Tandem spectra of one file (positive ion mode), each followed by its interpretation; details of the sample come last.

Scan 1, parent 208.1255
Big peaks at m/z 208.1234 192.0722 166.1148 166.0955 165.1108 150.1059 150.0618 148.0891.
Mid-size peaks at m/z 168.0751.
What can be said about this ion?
Tentative composition C10H15N4O+. The selected precursor is its M+1 isotope peak. Eluted at 8.0 min.

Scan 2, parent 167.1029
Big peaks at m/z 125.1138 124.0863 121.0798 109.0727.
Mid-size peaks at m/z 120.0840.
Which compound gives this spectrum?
Tentative composition C6H11N6+. Eluted at 9.2 min.

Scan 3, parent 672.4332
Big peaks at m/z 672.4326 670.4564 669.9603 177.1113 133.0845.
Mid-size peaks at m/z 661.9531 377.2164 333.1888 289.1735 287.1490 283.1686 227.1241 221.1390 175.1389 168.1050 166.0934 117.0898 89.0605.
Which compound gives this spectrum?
Fragments with one fitting formula: 89.0605 C4H9O2+. Often a marker: 89.0605 (polyethylene glycol unit); isomers are possible. Formula: undetermined. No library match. Eluted at 7.5 min.

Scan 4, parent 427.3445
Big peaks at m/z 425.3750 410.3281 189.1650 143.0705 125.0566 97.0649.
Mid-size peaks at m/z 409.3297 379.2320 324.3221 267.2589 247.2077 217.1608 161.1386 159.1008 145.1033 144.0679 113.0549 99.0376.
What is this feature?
Tentative composition C25H47O5+. This scan alone may not settle the call. Much of the strong signal is not assigned to this ion. Eluted at 8.1 min.

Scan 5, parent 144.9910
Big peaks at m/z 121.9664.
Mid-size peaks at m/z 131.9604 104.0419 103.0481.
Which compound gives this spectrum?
Likely inorganic or metal-containing ion. Eluted at 8.7 min.

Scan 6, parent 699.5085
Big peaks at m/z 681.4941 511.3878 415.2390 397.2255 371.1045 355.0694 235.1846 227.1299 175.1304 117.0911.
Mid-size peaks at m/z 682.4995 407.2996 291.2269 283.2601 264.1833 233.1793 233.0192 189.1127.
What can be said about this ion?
Tentative composition C39H71O10+. This scan alone may not settle the call. Eluted at 8.4 min.

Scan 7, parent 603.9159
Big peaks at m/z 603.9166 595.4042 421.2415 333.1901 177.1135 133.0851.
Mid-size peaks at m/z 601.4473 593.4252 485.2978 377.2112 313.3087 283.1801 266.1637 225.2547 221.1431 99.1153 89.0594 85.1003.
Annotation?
Fragments with one fitting formula: 89.0594 C4H9O2+, 85.1003 C6H13+. Often a marker: 89.0594 (polyethylene glycol unit); isomers are possible. Formula: undetermined. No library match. Eluted at 7.5 min.

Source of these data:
Organism or sample type: Homo sapiens
Acquired on: maXis
Preparation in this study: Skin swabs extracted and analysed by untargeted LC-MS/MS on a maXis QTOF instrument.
Material: skin swab
Clinical group: healthy
Title: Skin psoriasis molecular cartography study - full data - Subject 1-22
Tags: Skin, Psoriasis
MassIVE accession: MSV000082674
